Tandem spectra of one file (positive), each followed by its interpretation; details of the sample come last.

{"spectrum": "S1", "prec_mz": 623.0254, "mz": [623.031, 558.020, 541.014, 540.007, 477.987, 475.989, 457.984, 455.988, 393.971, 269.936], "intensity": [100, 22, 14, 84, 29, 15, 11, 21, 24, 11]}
Reads as inorganic or metal-containing ion. A better scan would help confirm this. Confidence 0.78. RT = 822 s

{"spectrum": "S2", "prec_mz": 537.5305, "mz": [382.282, 365.179, 300.304, 299.307, 283.280, 282.279, 281.298, 265.072, 254.248, 95.081], "intensity": [4, 3, 4, 18, 16, 100, 14, 3, 3, 3], "label": ["", "", "", "C18H39N2O+", "", "C18H36NO+", "C18H37N2+", "", "", ""]}
[M+H]+ of C34H68N2O2; a weak lead is N-[2-(hexadecanoylamino)ethyl]hexadecanamide, CCCCCCCCCCCCCCCC(=O)NCCNC(=O)CCCCCCCCCCCCCCC or something close to it. Confidence 0.52. RT = 812 s.
Possible structures for C34H68N2O2 [M+H]+ (probability): 0.41 N-[2-(hexadecanoylamino)ethyl]hexadecanamide, CCCCCCCCCCCCCCCC(=O)NCCNC(=O)CCCCCCCCCCCCCCC; 0.59 none of these

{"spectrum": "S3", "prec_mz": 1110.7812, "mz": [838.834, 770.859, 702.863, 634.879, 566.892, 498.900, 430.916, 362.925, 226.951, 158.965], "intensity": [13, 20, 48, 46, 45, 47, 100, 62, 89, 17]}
Reads as salt cluster ion (C16H12O28F6Na15+). Confidence 0.93. RT = 1223 s

{"spectrum": "S4", "prec_mz": 718.5309, "mz": [715.630, 601.416, 579.533, 578.519, 577.519, 575.515, 371.178, 342.304, 313.280, 97.100], "intensity": [12, 7, 8, 55, 100, 12, 8, 7, 8, 17], "label": ["", "C33H62O7P+", "", "", "C37H69O4+", "C34H72O4P+", "", "", "", "C7H13+"]}
Best ion formula, uncertain: C39H77NO8P+. Confidence 0.58. RT = 1205 s

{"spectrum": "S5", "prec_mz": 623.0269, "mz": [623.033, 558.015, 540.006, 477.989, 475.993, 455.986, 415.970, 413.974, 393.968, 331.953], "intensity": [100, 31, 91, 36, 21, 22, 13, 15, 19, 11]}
Reads as inorganic or metal-containing ion. Confidence 0.80. RT = 1149 s

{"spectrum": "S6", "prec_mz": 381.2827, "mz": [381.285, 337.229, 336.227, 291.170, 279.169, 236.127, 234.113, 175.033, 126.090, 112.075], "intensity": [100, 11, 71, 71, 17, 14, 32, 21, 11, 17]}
Ion C20H37N4O3+, likely [M+H]+ of C20H36N4O3; structure open. RT = 854 s

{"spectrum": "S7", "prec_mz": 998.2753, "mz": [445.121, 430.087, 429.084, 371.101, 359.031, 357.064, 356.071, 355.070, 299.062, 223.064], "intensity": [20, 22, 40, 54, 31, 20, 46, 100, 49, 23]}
Reads as siloxane background ion. Confidence 0.95. RT = 809 s

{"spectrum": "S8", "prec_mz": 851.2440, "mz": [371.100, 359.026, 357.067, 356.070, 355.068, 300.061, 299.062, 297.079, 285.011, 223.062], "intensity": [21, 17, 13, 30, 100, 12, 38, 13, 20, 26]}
Reads as siloxane background ion. Confidence 0.95. RT = 808 s

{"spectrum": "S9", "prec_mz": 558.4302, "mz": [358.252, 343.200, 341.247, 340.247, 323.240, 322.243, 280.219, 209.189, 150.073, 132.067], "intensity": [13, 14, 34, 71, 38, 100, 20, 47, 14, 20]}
No formula scored well. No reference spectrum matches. RT = 815 s

{"spectrum": "S10", "prec_mz": 852.5510, "mz": [834.563, 768.520, 551.503, 550.491, 549.488, 268.062, 239.236, 220.035, 188.090, 123.117], "intensity": [4, 7, 20, 31, 100, 8, 6, 10, 5, 4], "label": ["", "", "C35H67O4+", "", "C35H65O4+", "C15H10NO4+", "C16H31O+", "C7H11NO5P+", "C8H14NO4+", "C9H15+"]}
A weak lead: PI 34:2, C43H79O13P, [M+NH4]+. A better scan would help confirm this. Confidence 0.65. RT = 1185 s

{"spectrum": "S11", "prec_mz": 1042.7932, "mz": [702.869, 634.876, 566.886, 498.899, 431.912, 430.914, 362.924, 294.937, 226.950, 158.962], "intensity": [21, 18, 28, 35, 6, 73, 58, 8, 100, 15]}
Reads as salt cluster ion (C15H13O28F3Na15+). Confidence 0.95. RT = 1221 s

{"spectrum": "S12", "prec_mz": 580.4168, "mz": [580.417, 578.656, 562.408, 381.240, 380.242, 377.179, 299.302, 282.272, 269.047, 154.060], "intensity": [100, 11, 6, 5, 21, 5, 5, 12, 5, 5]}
Neutral losses: H2O to 562.408. No formula scored well. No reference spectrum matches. RT = 815 s

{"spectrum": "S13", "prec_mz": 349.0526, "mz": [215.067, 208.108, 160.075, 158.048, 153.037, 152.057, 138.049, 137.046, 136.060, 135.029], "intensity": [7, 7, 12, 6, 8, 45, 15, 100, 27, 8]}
Candidate ion formulas, none certain: C12H17N2O6S2+ (90% of fragment height). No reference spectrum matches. RT = 1103 s

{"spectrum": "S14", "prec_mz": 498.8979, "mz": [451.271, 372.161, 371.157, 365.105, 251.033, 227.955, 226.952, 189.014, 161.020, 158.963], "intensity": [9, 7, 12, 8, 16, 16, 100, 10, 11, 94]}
Reads as inorganic or metal-containing ion. A better scan would help confirm this. Confidence 0.70. RT = 1215 s

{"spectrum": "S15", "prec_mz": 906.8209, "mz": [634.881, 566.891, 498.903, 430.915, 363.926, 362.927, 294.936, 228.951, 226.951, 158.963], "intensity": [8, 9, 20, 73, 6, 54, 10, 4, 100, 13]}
Reads as salt cluster ion (C13H13O26Na14+). Confidence 0.90. RT = 1218 s

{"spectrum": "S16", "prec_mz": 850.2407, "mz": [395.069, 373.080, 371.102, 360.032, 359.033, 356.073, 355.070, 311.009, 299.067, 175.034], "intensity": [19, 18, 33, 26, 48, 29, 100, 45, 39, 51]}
Reads as siloxane background ion. A better scan would help confirm this. Confidence 0.93. RT = 845 s

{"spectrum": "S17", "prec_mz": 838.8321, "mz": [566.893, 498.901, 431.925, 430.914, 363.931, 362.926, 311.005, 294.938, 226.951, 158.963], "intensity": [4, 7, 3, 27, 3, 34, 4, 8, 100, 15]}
Reads as salt cluster ion (C12H8O20F6Na11+). Confidence 0.89. RT = 853 s

{"spectrum": "S18", "prec_mz": 718.5313, "mz": [579.526, 578.530, 577.516, 576.504, 575.506, 339.284, 265.258, 251.232, 239.240, 136.073], "intensity": [7, 32, 100, 16, 13, 7, 7, 6, 5, 6], "label": ["", "C33H73NO4P+", "C37H69O4+", "", "C37H67O4+", "", "", "", "", ""]}
Ion C39H77NO8P+, likely [M+H]+ of C39H76NO8P; structure open. Confidence 0.75. RT = 1126 s

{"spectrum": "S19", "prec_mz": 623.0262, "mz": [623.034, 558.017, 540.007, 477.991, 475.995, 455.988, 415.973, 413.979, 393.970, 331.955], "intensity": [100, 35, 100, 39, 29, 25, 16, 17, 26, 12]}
Reads as inorganic or metal-containing ion. Confidence 0.80. RT = 898 s

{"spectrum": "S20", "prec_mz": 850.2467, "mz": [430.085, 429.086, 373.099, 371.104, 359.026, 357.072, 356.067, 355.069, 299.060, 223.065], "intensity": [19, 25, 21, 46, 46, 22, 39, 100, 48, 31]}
Reads as siloxane background ion. Confidence 0.95. RT = 807 s

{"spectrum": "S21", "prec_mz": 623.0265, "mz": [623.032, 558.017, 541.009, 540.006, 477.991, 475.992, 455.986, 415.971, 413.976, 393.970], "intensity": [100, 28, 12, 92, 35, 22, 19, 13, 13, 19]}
Reads as inorganic or metal-containing ion. Confidence 0.80. RT = 1055 s

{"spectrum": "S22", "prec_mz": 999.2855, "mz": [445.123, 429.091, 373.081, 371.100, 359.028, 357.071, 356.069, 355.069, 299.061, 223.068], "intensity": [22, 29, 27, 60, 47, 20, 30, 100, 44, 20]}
Reads as siloxane background ion. Confidence 0.95. RT = 810 s

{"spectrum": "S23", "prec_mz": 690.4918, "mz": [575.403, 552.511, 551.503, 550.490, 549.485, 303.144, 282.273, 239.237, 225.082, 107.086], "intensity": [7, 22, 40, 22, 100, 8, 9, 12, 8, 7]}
Small ions: 107.086 C8H11+. Candidate ion formulas, none certain: C40H68NO8+ (92% of fragment height). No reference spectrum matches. RT = 1131 s

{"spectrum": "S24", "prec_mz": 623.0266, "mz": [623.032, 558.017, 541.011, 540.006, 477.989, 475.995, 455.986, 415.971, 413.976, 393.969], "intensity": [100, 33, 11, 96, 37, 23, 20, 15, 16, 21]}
Reads as inorganic or metal-containing ion. Confidence 0.80. RT = 1119 s

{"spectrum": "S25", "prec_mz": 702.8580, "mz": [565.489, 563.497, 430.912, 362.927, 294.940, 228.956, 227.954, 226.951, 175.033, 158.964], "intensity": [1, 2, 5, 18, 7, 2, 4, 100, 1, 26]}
Reads as salt cluster ion (C7H14O21P2Na9+). A better scan would help confirm this. Confidence 0.79. RT = 853 s

{"spectrum": "S26", "prec_mz": 692.5151, "mz": [552.513, 551.504, 550.492, 549.487, 381.292, 313.267, 282.275, 239.238, 123.117, 109.102], "intensity": [47, 100, 41, 77, 9, 13, 12, 12, 15, 10], "label": ["", "C35H67O4+", "C31H69NO4P+", "C35H65O4+", "", "", "", "C16H31O+", "C9H15+", "C8H13+"]}
Ion C37H75NO8P+, likely [M+H]+ of C37H74NO8P; structure open. A better scan would help confirm this. Confidence 0.75. RT = 1148 s

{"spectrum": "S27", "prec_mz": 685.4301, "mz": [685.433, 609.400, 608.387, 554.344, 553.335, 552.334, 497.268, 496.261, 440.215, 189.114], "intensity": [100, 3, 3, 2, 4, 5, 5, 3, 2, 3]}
Best ion formula, uncertain: C42H63NaO4P+. This ion alone may not settle the call. RT = 807 s

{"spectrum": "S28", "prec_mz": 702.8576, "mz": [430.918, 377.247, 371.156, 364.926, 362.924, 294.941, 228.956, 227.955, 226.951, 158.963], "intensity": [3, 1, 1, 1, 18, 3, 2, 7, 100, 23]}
Reads as salt cluster ion (C7H14O21P2Na9+). A better scan would help confirm this. Confidence 0.79. RT = 1217 s

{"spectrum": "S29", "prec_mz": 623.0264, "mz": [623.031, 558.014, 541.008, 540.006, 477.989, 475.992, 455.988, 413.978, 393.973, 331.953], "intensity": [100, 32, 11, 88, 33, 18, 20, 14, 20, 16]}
Reads as inorganic or metal-containing ion. Confidence 0.80. RT = 1237 s

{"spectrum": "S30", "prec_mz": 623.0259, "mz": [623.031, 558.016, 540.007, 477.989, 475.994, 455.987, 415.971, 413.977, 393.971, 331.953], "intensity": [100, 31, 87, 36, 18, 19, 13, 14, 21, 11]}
Reads as inorganic or metal-containing ion. Confidence 0.80. RT = 993 s

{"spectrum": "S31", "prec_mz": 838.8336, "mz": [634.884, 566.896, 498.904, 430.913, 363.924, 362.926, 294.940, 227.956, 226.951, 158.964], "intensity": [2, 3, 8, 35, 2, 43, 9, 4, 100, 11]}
Reads as salt cluster ion (C9H8O17F12P2Na7+). Confidence 0.76. RT = 1220 s

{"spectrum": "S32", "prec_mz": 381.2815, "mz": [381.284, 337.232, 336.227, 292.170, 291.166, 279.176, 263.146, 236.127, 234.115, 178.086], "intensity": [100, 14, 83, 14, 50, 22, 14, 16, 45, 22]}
Best ion formula, uncertain: C20H37N4O3+. A better scan would help confirm this. RT = 1227 s

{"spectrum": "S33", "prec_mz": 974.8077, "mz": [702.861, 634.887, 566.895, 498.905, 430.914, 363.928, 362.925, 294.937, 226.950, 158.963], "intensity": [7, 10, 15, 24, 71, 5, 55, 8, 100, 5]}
Reads as salt cluster ion (C14H14O28Na15+). Confidence 0.65. RT = 1221 s

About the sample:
Species named by the depositors: Colostethus panamansis
Acquired on: maXis
Setting: ventral skin
Medium: R2A broth
Extract: ethyl acetate
Project: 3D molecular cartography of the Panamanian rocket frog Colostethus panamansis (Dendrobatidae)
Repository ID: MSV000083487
